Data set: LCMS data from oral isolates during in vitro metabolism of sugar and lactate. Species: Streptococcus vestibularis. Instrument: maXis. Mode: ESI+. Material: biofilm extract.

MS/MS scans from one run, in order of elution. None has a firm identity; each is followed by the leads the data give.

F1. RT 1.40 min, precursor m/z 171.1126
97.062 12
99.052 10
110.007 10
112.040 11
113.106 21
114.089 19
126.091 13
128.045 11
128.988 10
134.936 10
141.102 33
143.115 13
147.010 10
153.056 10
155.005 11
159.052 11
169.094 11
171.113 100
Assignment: Tentative composition C8H15N2O2+.

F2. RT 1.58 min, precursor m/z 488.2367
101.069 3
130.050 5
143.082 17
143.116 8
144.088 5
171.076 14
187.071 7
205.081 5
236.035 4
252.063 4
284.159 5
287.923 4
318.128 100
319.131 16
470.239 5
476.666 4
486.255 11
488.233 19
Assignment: Tentatively Cc1ncsc1-c1ccc(CNC(=O)C2CC(O)CN2C(=O)C(NC(=O)CN)C(C)(C)C)cc1 or a related isomer (C24H33N5O4S, [M+H]+). A better scan would help confirm this. Confidence 0.66.
Candidates for C24H33N5O4S [M+H]+, with the chance of each: Cc1ncsc1-c1ccc(CNC(=O)C2CC(O)CN2C(=O)C(NC(=O)CN)C(C)(C)C)cc1: 0.66; none of these: 0.34
Fragment ions: 488.233 = C24H34N5O4S+ precursor; 284.159 = C13H22N3O4+; 205.081 = C11H13N2S+; 187.071 = C7H11N2O4+; 171.076 = C7H11N2O3+; 143.082 = C6H11N2O2+; 130.050 = C5H8NO3+

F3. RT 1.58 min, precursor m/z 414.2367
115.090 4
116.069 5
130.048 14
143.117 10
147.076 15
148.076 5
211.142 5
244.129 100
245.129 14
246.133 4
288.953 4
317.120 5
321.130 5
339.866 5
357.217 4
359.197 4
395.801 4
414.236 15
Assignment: C18H32N5O6+; most likely C18H31N5O6 as [M+H]+. No structure assigned. A better scan would help confirm this. Confidence 0.76.
Candidates for C18H31N5O6 [M+H]+, with the chance of each: CCC(C)C(NC(=O)CN)C(=O)N1CCCC1C(=O)NC(CCC(N)=O)C(=O)O (in silico): 0.08; CC(C)CC(NC(=O)CN)C(=O)N1CCCC1C(=O)NC(CCC(N)=O)C(=O)O (in silico): 0.04; none of these: 0.88
Fragment ions: 414.236 = C18H32N5O6+ precursor; 244.129 = C10H18N3O4+; 148.076 = C9H10NO+; 147.076 = C5H11N2O3+; 143.117 = C7H15N2O+; 116.069 = C5H10NO2+

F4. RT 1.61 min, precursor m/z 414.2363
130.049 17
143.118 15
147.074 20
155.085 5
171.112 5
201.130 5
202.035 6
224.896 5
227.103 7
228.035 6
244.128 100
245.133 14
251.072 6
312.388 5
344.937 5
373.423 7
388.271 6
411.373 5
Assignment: C18H32N5O6+; most likely C18H31N5O6 as [M+H]+. No structure assigned. Class: Polypeptides. A better scan would help confirm this. Confidence 0.86.
Candidates for C18H31N5O6 [M+H]+, with the chance of each: CCC(C)C(NC(=O)CN)C(=O)N1CCCC1C(=O)NC(CCC(N)=O)C(=O)O (in silico): 0.09; CC(C)CC(NC(=O)CN)C(=O)N1CCCC1C(=O)NC(CCC(N)=O)C(=O)O (in silico): 0.04; none of these: 0.87
Fragment ions: 244.128 = C10H18N3O4+; 228.035 = C6H6N5O5+; 227.103 = C10H15N2O4+; 171.112 = C8H15N2O2+; 155.085 = C12H11+; 143.118 = C7H15N2O+; 130.049 = C5H8NO3+

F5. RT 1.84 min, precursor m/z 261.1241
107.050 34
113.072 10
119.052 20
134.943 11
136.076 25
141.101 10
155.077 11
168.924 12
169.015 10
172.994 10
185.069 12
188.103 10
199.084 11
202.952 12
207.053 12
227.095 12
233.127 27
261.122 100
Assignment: Tentatively cyclo(tyrosyl-prolyl), O=C1NC(Cc2ccc(O)cc2)C(=O)N2CCCC12 or a related isomer (C14H16N2O3, [M+H]+).

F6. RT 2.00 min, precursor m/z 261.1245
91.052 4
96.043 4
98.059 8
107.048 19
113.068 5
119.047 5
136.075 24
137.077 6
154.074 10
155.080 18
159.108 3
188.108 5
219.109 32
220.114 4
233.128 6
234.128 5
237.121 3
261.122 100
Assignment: Ion formula C14H17N2O3+; adduct and structure open. Class: Carboxylic acids and derivatives. A better scan would help confirm this. Confidence 0.96.
Fragment ions: 261.122 = C14H17N2O3+ precursor; 233.128 = C13H17N2O2+ loss of CO; 188.108 = C12H14NO+ loss of C2H3NO2; 155.080 = C7H11N2O2+; 136.075 = C8H10NO+; 119.047 = C8H7O+; 107.048 = C7H7O+; 98.059 = C5H8NO+; 96.043 = C5H6NO+; 91.052 = C2H7N2O2+

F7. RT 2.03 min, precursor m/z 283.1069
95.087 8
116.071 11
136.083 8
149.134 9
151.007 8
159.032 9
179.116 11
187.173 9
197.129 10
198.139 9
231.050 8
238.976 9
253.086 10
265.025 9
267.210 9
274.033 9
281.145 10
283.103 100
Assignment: Ion formula C14H16N2NaO3+; adduct and structure open. This ion alone may not settle the call.

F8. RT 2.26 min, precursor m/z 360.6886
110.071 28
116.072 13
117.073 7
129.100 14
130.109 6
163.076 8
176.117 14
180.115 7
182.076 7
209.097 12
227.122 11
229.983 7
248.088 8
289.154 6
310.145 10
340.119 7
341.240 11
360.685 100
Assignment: Small ions: 116.072 C5H10NO2+.

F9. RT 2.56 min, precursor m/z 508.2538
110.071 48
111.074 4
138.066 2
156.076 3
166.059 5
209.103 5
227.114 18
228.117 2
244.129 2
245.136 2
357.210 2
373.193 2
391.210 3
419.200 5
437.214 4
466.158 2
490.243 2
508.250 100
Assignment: C22H34N7O7+; most likely C22H33N7O7 as [M+H]+. No structure assigned. Class: Polypeptides. Confidence 0.86.
Candidates for C22H33N7O7 [M+H]+, with the chance of each: CC(C)CC(NC(=O)CNC(=O)C1CCC(=O)N1)C(=O)NC(Cc1cnc[nH]1)C(=O)NC(C)C(=O)O (in silico): 0.07; CCC(C)C(NC(=O)CNC(=O)C1CCC(=O)N1)C(=O)NC(Cc1cnc[nH]1)C(=O)NC(C)C(=O)O (in silico): 0.05; none of these: 0.88
Fragment ions: 508.250 = C22H34N7O7+ precursor; 490.243 = C22H32N7O6+ loss of H2O; 437.214 = C19H29N6O6+ loss of C3H5NO; 419.200 = C19H27N6O5+ loss of C3H7NO2; 391.210 = C18H27N6O4+; 156.076 = C6H10N3O2+; 138.066 = C6H8N3O+; 110.071 = C5H8N3+

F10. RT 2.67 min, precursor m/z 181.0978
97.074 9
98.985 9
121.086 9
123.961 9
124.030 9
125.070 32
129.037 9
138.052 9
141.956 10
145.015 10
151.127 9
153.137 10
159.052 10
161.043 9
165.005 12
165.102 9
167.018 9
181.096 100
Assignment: Ion formula C9H13N2O2+; adduct and structure open. A better scan would help confirm this.

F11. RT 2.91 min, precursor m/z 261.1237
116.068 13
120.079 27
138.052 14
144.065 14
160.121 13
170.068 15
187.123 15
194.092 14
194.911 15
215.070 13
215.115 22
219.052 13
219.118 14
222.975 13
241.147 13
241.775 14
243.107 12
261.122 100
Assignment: Tentative composition C14H17N2O3+. A better scan would help confirm this.

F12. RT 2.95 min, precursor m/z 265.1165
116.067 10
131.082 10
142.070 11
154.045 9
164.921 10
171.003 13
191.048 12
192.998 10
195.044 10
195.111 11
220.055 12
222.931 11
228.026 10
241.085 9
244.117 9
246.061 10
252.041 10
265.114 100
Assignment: Ion formula C11H18N2NaO4+; adduct and structure open. This ion alone may not settle the call.

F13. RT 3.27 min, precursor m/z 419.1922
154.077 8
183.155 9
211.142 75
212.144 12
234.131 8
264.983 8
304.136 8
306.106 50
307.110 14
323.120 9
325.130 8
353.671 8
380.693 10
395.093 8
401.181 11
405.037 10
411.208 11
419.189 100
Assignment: C18H28N4NaO6+; most likely C18H28N4O6 as [M+Na]+. No structure assigned. Class: Polypeptides. This ion alone may not settle the call. Confidence 0.84.
Fragment ions: 419.189 = C18H28N4NaO6+ precursor; 401.181 = C18H26N4NaO5+ loss of H2O; 234.131 = C10H20NO5+

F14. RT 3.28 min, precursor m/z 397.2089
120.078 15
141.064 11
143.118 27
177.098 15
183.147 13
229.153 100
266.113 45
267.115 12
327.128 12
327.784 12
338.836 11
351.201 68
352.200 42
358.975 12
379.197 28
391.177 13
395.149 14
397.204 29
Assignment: C18H29N4O6+; most likely C18H28N4O6 as [M+H]+. No structure assigned. Class: Polypeptides. A better scan would help confirm this. Confidence 0.84.
Candidates for C18H28N4O6 [M+H]+, with the chance of each: CCC(C)C(NC(=O)C1CCCN1C(=O)CNC(=O)C1CCC(=O)N1)C(=O)O (in silico): 0.15; CC(C)CC(NC(=O)C1CCCN1C(=O)CNC(=O)C1CCC(=O)N1)C(=O)O (in silico): 0.04; none of these: 0.81
Fragment ions: 397.204 = C18H29N4O6+ precursor; 379.197 = C18H27N4O5+ loss of H2O; 351.201 = C17H27N4O4+ loss of CH2O2; 327.128 = C13H19N4O6+ loss of C5H10; 266.113 = C12H16N3O4+; 229.153 = C11H21N2O3+; 183.147 = C10H19N2O+; 177.098 = C5H13N4O3+; 143.118 = C7H15N2O+; 141.064 = C6H9N2O2+

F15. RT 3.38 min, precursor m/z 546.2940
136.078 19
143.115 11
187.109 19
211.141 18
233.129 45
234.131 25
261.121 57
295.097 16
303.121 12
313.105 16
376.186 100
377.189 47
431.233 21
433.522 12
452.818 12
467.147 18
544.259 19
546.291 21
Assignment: C27H40N5O7+; most likely C27H39N5O7 as [M+H]+. No structure assigned. Class: Polypeptides. A better scan would help confirm this. Confidence 0.92.
Fragment ions: 546.291 = C27H40N5O7+ precursor; 234.131 = C10H20NO5+; 211.141 = C6H19N4O4+; 187.109 = C8H15N2O3+

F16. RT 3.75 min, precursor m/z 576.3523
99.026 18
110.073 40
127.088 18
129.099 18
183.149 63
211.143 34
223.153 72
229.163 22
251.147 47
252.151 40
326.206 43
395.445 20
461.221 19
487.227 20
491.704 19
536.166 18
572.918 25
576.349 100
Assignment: C28H46N7O6+; most likely C28H45N7O6 as [M+H]+. No structure assigned. Class: Polypeptides. A better scan would help confirm this. Confidence 0.89.
Candidates for C28H45N7O6 [M+H]+, with the chance of each: CC(C)CC(NC(=O)C1CCCN1C(=O)C(CC(C)C)NC(=O)C(N)Cc1cnc[nH]1)C(=O)N1CCCC1C(=O)O: 0.30; CCC(C)C(NC(=O)C1CCCN1C(=O)C(NC(=O)C(N)Cc1cnc[nH]1)C(C)CC)C(=O)N1CCCC1C(=O)O (in silico): 0.03; CCC(C)C(NC(=O)C(N)Cc1cnc[nH]1)C(=O)N1CCCC1C(=O)NC(CC(C)C)C(=O)N1CCCC1C(=O)O (in silico): 0.03; none of these: 0.64
Fragment ions: 576.349 = C28H46N7O6+ precursor; 252.151 = C16H18N3+; 229.163 = C10H21N4O2+; 211.143 = C11H19N2O2+; 183.149 = C10H19N2O+; 127.088 = C6H11N2O+

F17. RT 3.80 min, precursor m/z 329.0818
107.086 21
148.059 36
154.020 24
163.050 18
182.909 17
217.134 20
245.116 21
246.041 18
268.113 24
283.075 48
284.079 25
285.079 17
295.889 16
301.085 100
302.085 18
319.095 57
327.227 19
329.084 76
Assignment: Precursor loses CO to 301.085, CH2O2 to 283.075. Small ions: 107.086 C8H11+.

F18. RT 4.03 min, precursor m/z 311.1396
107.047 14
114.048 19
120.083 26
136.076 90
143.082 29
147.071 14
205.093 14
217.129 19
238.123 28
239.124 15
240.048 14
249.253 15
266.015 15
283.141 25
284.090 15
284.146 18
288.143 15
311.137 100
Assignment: Tentative composition C18H19N2O3+. A better scan would help confirm this.

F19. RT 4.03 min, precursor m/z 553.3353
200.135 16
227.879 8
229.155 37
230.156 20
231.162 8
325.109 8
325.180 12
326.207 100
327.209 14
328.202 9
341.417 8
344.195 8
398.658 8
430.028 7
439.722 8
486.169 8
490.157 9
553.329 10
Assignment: Tentative composition C26H45N6O7+. The call may need more than this one scan. Confidence 0.55.
Candidates for C26H44N6O7 [M+H]+, with the chance of each: CC(C)CC(N)C(=O)N1CCCC1C(=O)NC(C(=O)N1CCCC1C(=O)NC(CCC(N)=O)C(=O)O)C(C)C: 0.23; CCC(C)C(N)C(=O)N1CCCC1C(=O)NC(C(=O)N1CCCC1C(=O)NC(CCC(N)=O)C(=O)O)C(C)C (in silico): 0.04; none of these: 0.73
Fragment ions: 326.207 = C16H28N3O4+; 325.180 = C10H25N6O6+; 229.155 = C11H21N2O3+

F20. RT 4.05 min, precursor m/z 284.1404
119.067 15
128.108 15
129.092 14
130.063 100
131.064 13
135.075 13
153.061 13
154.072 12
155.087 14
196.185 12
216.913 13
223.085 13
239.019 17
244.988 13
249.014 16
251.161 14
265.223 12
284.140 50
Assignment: C16H18N3O2+; most likely C16H17N3O2 as [M+H]+. No structure assigned.

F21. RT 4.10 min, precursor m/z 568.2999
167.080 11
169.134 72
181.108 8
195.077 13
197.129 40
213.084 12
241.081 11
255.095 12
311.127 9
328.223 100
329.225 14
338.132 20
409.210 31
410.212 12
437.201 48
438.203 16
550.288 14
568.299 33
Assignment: Tentative composition C26H42N5O9+. Confidence 0.84.
Fragment ions: 568.299 = C26H42N5O9+ precursor; 550.288 = C26H40N5O8+ loss of H2O; 241.081 = C10H13N2O5+; 197.129 = C10H17N2O2+; 195.077 = C9H11N2O3+; 169.134 = C9H17N2O+; 167.080 = C8H11N2O2+

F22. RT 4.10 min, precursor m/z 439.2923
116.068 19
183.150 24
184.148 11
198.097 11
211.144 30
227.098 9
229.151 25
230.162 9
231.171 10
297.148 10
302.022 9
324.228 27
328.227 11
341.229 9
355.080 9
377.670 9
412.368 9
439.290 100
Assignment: C22H39N4O5+; most likely C22H38N4O5 as [M+H]+. No structure assigned. Class: Polypeptides. A better scan would help confirm this. Confidence 0.90.
Candidates for C22H38N4O5 [M+H]+, with the chance of each: CCC(C)C(N)C(=O)N1CCCC1C(=O)NC(CC(C)C)C(=O)N1CCCC1C(=O)O (in silico): 0.06; CC(C)CC(N)C(=O)N1CCCC1C(=O)NC(CC(C)C)C(=O)N1CCCC1C(=O)O (in silico): 0.05; CCC(C)C(NC(=O)C1CCCN1C(=O)C(N)CC(C)C)C(=O)N1CCCC1C(=O)O (in silico): 0.03; none of these: 0.86
Fragment ions: 439.290 = C22H39N4O5+ precursor; 328.227 = C21H30NO2+; 324.228 = C17H30N3O3+; 231.171 = C11H23N2O3+; 211.144 = C11H19N2O2+; 183.150 = C10H19N2O+

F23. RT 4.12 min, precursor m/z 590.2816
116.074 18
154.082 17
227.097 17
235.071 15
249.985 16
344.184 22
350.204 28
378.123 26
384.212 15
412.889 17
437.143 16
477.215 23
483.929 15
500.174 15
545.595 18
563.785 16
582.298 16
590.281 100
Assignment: Tentative composition C26H41N5NaO9+. This ion alone may not settle the call. Confidence 0.80.
Fragment ions: 590.281 = C26H41N5NaO9+ precursor; 227.097 = C5H15N4O6+

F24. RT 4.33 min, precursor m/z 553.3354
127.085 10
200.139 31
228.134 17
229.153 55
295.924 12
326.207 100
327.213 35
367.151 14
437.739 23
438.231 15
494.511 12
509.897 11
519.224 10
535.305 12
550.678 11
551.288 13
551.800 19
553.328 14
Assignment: Tentative composition C26H45N6O7+. Confidence 0.58.
Candidates for C26H44N6O7 [M+H]+, with the chance of each: CCC(C)C(NC(=O)C(N)CC(N)=O)C(=O)N1CCCC1C(=O)N1CCCC1C(=O)NC(CC(C)C)C(=O)O: 0.28; none of these: 0.72
Fragment ions: 553.328 = C26H45N6O7+ precursor; 438.231 = C20H32N5O6+; 367.151 = C17H23N2O7+; 229.153 = C11H21N2O3+; 228.134 = C10H18N3O3+; 200.139 = C9H18N3O2+

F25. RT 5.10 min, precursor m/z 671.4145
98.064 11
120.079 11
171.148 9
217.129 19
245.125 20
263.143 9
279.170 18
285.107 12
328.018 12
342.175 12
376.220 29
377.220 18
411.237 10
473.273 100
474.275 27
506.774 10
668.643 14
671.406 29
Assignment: Tentative composition C35H55N6O7+. A better scan would help confirm this. Confidence 0.71.
Candidates for C35H54N6O7 [M+H]+, with the chance of each: CC(C)CC(NC(=O)C(Cc1ccccc1)NC(=O)C1CCCN1C(=O)C1CCCN1C(=O)C(NC(=O)C(N)C(C)C)C(C)C)C(=O)O: 0.19; none of these: 0.81
Fragment ions: 671.406 = C35H55N6O7+ precursor; 279.170 = C15H23N2O3+; 217.129 = C8H17N4O3+; 171.148 = C9H19N2O+; 120.079 = C8H10N+
